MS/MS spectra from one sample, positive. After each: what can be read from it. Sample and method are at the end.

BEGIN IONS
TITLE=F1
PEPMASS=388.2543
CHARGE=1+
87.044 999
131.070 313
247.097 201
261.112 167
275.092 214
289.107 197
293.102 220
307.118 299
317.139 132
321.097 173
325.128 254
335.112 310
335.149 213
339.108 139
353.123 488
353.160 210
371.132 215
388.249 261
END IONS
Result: Best ion formula, uncertain: C16H38NO9+. This ion alone may not settle the call. Much of the strong signal is not assigned to this ion. RT 4.4 min.

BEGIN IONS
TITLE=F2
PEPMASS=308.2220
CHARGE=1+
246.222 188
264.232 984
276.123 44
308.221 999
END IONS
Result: Best ion formula, uncertain: C18H30NO3+. RT 4.3 min.
Peak assignments: 246.222 C17H28N+ (CH2O3 lost); 264.232 C17H30NO+ (CO2 lost); 308.221 C18H30NO3+ (precursor)

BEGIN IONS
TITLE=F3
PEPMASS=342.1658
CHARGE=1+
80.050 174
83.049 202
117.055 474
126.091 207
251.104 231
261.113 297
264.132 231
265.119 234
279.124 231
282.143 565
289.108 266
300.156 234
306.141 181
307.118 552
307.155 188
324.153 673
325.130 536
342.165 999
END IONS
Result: Best ion formula, uncertain: C15H24N3O6+. This scan alone may not settle the call. RT 4.1 min.

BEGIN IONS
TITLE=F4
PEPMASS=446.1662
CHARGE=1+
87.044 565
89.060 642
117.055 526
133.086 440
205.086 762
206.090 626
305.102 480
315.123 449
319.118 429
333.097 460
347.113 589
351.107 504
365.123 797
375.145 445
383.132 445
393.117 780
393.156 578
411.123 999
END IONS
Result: C19H28NO11+; most likely C19H24O11 as [M+NH4]+. No structure assigned. This scan alone may not settle the call. RT 4.1 min.
Peak assignments: 87.044 C4H7O2+; 89.060 C4H9O2+; 117.055 C5H9O3+; 133.086 C6H13O3+; 205.086 C12H13O3+; 305.102 C16H17O6+; 315.123 C18H19O5+; 319.118 C17H19O6+; 333.097 C17H17O7+; 347.113 C18H19O7+ (CH9NO4 lost); 351.107 C17H19O8+ (C2H9NO3 lost); 365.123 C18H21O8+ (CH7NO3 lost); 393.117 C19H21O9+ (2 H2O + NH3 lost)

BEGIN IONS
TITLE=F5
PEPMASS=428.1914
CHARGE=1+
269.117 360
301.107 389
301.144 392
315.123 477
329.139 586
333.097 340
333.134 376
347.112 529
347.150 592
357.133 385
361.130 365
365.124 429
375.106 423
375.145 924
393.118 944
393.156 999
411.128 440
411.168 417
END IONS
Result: C20H30NO9+; most likely C20H26O9 as [M+NH4]+. No structure assigned. RT 4.4 min.
Peak assignments: 269.117 C17H17O3+; 301.107 C17H17O5+; 301.144 C18H21O4+; 315.123 C18H19O5+; 329.139 C19H21O5+ (CH9NO4 lost); 333.097 C17H17O7+ (C3H13NO2 lost); 333.134 C18H21O6+ (C2H9NO3 lost); 347.112 C18H19O7+ (C2H11NO2 lost); 347.150 C19H23O6+ (CH7NO3 lost); 357.133 C20H21O6+ (H9NO3 lost); 365.124 C18H21O8+ (C2H9NO lost); 375.145 C20H23O7+ (2 H2O + NH3 lost)

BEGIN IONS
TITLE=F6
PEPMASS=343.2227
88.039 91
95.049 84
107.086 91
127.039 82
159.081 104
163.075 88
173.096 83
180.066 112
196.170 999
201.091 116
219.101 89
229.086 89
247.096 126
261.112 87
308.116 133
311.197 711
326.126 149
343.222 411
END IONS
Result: C17H31N2O5+; most likely C17H30N2O5 as [M+H]+. No structure assigned. This scan alone may not settle the call. RT 4.2 min.
Peak assignments: 88.039 C3H6NO2+; 95.049 C6H7O+; 107.086 C8H11+; 127.039 C6H7O3+; 159.081 C11H11O+; 163.075 C10H11O2+; 173.096 C12H13O+; 180.066 C9H10NO3+; 196.170 C12H22NO+; 311.197 C16H27N2O4+ (CH4O lost); 343.222 C17H31N2O5+ (precursor)

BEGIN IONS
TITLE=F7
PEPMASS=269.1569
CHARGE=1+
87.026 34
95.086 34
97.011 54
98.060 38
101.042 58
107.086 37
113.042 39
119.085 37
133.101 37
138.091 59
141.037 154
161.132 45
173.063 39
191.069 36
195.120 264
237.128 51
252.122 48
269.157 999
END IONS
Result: By mass alone: 161.132 C12H17+, 133.101 C10H13+, 119.085 C9H11+, 107.086 C8H11+, 98.060 C5H8NO+, 95.086 C7H11+. No formula scored well. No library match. RT 4.0 min.

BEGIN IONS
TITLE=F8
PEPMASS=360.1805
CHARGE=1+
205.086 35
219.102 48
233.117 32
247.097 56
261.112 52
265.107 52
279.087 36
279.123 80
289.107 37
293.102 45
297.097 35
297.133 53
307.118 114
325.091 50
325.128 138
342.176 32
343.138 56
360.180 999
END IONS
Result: No formula scored well. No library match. RT 4.0 min.

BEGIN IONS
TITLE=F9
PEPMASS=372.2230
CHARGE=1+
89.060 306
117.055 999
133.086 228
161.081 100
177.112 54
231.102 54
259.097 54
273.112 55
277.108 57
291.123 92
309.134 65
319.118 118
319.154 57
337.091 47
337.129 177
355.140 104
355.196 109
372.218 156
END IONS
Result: [M+NH4]+ of C15H30O9; a weak lead is COC(=O)COCCOCCOCCOCCOCCOCCO or something close to it. Likely class: Carboxylic acids and derivatives. RT 4.2 min.
Peak assignments: 89.060 C4H9O2+; 117.055 C5H9O3+; 133.086 C6H13O3+; 161.081 C7H13O4+; 177.112 C8H17O4+; 355.196 C15H31O9+ (NH3 lost)
Structure candidates for C15H30O9 [M+NH4]+, most likely first: COC(=O)COCCOCCOCCOCCOCCOCCO (0.17); O=C(O)CCOCCOCCOCCOCCOCCOCCO (0.04); none of these (0.79)

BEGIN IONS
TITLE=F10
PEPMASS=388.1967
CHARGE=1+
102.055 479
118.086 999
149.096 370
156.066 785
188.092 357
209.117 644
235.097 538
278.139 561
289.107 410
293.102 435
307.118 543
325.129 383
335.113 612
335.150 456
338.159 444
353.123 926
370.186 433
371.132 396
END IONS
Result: Best ion formula, uncertain: C18H30NO8+. RT 4.2 min.
Peak assignments: 102.055 C4H8NO2+; 118.086 C5H12NO2+; 149.096 C10H13O+; 156.066 C7H10NO3+; 188.092 C8H14NO4+; 209.117 C12H17O3+; 278.139 C15H20NO4+; 289.107 C16H17O5+ (C2H13NO3 lost); 293.102 C15H17O6+ (C3H13NO2 lost); 307.118 C16H19O6+ (C2H11NO2 lost); 325.129 C16H21O7+ (C2H9NO lost); 335.150 C18H23O6+ (2 H2O + NH3 lost); 338.159 C17H24NO6+ (CH6O2 lost); 370.186 C18H28NO7+ (H2O lost)

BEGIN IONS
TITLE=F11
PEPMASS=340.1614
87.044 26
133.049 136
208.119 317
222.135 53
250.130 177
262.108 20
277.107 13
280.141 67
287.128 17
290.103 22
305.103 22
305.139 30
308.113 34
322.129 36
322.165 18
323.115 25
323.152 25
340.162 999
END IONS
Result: Neutral losses: C2H4O2 to 280.141, C5H8O4 to 208.119. By mass alone: 133.049 C5H9O4+, 87.044 C4H7O2+. No formula scored well. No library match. RT 4.4 min.

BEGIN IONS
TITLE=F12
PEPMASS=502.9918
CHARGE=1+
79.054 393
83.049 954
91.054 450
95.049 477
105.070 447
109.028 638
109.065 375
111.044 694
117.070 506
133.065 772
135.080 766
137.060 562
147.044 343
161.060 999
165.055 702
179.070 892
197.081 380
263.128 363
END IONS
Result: By mass alone: 137.060 C8H9O2+, 135.080 C9H11O+, 117.070 C9H9+, 111.044 C6H7O2+, 109.065 C7H9O+, 109.028 C6H5O2+, 105.070 C8H9+, 95.049 C6H7O+, 91.054 C7H7+, 83.049 C5H7O+, 79.054 C6H7+. Commonly read as 91.054 (benzyl or tropylium), though other structures fit. Candidate ion formulas, none certain: C15H12NaO18+ (score 0.17, explains 92%). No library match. RT 4.0 min.

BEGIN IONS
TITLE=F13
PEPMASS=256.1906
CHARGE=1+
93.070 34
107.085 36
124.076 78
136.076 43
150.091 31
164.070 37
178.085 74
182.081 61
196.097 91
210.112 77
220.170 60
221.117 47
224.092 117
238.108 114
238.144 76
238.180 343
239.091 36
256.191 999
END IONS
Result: Best ion formula, uncertain: C14H26NO3+. RT 4.4 min.

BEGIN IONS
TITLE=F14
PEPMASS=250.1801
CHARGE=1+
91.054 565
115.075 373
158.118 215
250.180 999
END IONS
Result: C15H24NO2+; most likely C15H24NO2 as [M]+. No structure assigned. RT 4.0 min.
Peak assignments: 91.054 C7H7+; 115.075 C6H11O2+; 158.118 C8H16NO2+ (C7H8 lost); 250.180 C15H24NO2+ (precursor)
Structure candidates for C15H24NO2 [M]+, most likely first: COC(=O)CCCC[N+](C)(C)Cc1ccccc1 (in silico) (0.08); C[N+](C)(CCCCCC(=O)O)Cc1ccccc1 (in silico) (0.03); benzyl-dimethyl-(3-propanoyloxypropyl)azanium, CCC(=O)OCCC[N+](C)(C)Cc1ccccc1 (0.03); none of these (0.86)

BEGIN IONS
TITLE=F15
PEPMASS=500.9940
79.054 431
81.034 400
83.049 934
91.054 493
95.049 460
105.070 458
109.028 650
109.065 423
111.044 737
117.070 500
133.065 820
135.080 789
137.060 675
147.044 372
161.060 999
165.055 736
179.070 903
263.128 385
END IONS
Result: By mass alone: 137.060 C8H9O2+, 135.080 C9H11O+, 117.070 C9H9+, 111.044 C6H7O2+, 109.065 C7H9O+, 109.028 C6H5O2+, 105.070 C8H9+, 95.049 C6H7O+, 91.054 C7H7+, 83.049 C5H7O+, 81.034 C5H5O+, 79.054 C6H7+. Commonly read as 91.054 (benzyl or tropylium), though other structures fit. No formula scored well. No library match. RT 4.0 min.

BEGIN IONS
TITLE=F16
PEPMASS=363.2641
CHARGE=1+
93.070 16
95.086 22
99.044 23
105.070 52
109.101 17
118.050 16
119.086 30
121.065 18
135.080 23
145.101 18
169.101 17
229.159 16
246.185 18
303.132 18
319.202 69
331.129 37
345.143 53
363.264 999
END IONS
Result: Best ion formula, uncertain: C21H35N2O3+. RT 4.1 min.
Peak assignments: 93.070 C7H9+; 95.086 C7H11+; 99.044 C5H7O2+; 105.070 C8H9+; 109.101 C8H13+; 118.050 C4H8NO3+; 119.086 C9H11+; 121.065 C8H9O+; 135.080 C9H11O+; 145.101 C11H13+; 169.101 C13H13+; 229.159 C16H21O+; 246.185 C16H24NO+; 319.202 C18H27N2O3+ (C3H8 lost); 363.264 C21H35N2O3+ (precursor)

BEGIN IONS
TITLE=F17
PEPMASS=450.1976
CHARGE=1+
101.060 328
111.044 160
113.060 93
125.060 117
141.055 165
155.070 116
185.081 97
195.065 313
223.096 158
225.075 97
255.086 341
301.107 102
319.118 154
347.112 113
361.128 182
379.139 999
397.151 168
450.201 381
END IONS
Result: Best ion formula, uncertain: C19H32NO11+. This ion alone may not settle the call. RT 4.2 min.
Peak assignments: 101.060 C5H9O2+; 111.044 C6H7O2+; 113.060 C6H9O2+; 125.060 C7H9O2+; 141.055 C7H9O3+; 155.070 C8H11O3+; 185.081 C9H13O4+; 195.065 C10H11O4+; 223.096 C12H15O4+; 225.075 C11H13O5+; 255.086 C12H15O6+; 301.107 C17H17O5+; 319.118 C17H19O6+; 347.112 C18H19O7+; 361.128 C19H21O7+ (H11NO4 lost); 379.139 C19H23O8+ (H9NO3 lost); 450.201 C19H32NO11+ (precursor)

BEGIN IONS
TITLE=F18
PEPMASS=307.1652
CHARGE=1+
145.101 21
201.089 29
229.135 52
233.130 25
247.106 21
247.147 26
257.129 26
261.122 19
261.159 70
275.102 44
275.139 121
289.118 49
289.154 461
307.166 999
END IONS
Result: C16H23N2O4+; most likely C16H22N2O4 as [M+H]+. No structure assigned. RT 4.1 min.
Peak assignments: 145.101 C11H13+; 257.129 C15H17N2O2+ (CH6O2 lost); 261.159 C15H21N2O2+ (CH2O2 lost); 275.139 C15H19N2O3+ (CH4O lost); 289.154 C16H21N2O3+ (H2O lost); 307.166 C16H23N2O4+ (precursor)

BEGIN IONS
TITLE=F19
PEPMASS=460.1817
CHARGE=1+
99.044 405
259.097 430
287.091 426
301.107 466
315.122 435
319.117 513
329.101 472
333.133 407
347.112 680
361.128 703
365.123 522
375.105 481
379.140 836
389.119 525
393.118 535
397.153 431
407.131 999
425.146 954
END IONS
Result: Composition C20H30NO11+; not identified further. RT 4.2 min.
Peak assignments: 99.044 C5H7O2+; 301.107 C17H17O5+; 315.122 C18H19O5+; 319.117 C17H19O6+; 329.101 C18H17O6+; 333.133 C18H21O6+; 347.112 C18H19O7+; 361.128 C19H21O7+ (CH9NO4 lost); 365.123 C18H21O8+ (C2H9NO3 lost); 379.140 C19H23O8+ (CH7NO3 lost); 393.118 C19H21O9+ (CH9NO2 lost)

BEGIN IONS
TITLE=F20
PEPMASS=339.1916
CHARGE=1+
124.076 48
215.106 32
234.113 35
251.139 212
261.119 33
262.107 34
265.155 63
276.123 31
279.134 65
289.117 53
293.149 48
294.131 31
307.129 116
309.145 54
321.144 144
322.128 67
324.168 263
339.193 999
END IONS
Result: By mass alone: 124.076 C7H10NO+. No formula scored well. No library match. RT 4.1 min.

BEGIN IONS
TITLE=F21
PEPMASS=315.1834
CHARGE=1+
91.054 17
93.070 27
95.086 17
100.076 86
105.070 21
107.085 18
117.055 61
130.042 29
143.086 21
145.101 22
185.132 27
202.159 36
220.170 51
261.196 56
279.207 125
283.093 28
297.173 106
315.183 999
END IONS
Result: Neutral losses: H2O to 297.173, HCl to 279.207. By mass alone: 145.101 C11H13+, 143.086 C11H11+, 107.085 C8H11+, 105.070 C8H9+, 100.076 C5H10NO+, 95.086 C7H11+, 93.070 C7H9+, 91.054 C7H7+. Candidate ion formulas, none certain: C16H28ClN2O2+ (score 0.16, explains 89%). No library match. RT 4.2 min.

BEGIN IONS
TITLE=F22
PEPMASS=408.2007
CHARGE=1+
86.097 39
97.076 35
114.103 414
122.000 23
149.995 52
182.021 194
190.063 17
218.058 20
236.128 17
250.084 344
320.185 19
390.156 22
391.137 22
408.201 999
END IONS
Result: By mass alone: 114.103 C5H12N3+, 97.076 C5H9N2+, 86.097 C5H12N+. No formula scored well. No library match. RT 4.2 min.

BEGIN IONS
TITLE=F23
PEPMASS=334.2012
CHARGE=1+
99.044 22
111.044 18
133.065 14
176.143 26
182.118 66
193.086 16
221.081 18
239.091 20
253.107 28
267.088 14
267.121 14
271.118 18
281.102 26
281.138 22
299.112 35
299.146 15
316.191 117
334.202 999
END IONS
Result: C19H28NO4+; most likely C19H27NO4 as [M+H]+. No structure assigned. RT 4.0 min.
Peak assignments: 99.044 C5H7O2+; 111.044 C6H7O2+; 133.065 C9H9O+; 176.143 C12H18N+; 182.118 C10H16NO2+; 193.086 C11H13O3+; 221.081 C12H13O4+; 316.191 C19H26NO3+ (H2O lost); 334.202 C19H28NO4+ (precursor)

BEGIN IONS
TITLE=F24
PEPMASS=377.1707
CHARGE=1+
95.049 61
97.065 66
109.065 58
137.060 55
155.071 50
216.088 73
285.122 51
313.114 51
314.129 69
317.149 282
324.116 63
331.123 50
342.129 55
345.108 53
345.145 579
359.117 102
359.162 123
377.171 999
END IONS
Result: C19H25N2O6+; most likely C19H24N2O6 as [M+H]+. No structure assigned. RT 4.0 min.
Peak assignments: 95.049 C6H7O+; 97.065 C6H9O+; 109.065 C7H9O+; 137.060 C8H9O2+; 155.071 C8H11O3+; 216.088 C9H14NO5+; 317.149 C17H21N2O4+ (C2H4O2 lost); 345.145 C18H21N2O5+ (CH4O lost); 377.171 C19H25N2O6+ (precursor)
Structure candidates for C19H24N2O6 [M+H]+, most likely first: COC(=O)C1=C(C)N(CCc2ccc(OC)c(OC)c2)C(=O)C1C=[N+](C)[O-] (0.20); none of these (0.80)

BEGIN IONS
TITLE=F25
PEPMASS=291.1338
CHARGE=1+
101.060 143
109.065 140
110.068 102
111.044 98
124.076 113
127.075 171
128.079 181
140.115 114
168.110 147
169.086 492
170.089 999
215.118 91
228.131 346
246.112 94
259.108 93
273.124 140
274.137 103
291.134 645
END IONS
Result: Composition C15H19N2O4+; not identified further. RT 4.0 min.

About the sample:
MS platform: Q Exactive
Run details: run type: standard; material: DOM standard
Data set: Moorea2021 Diel PearlJam Recharge
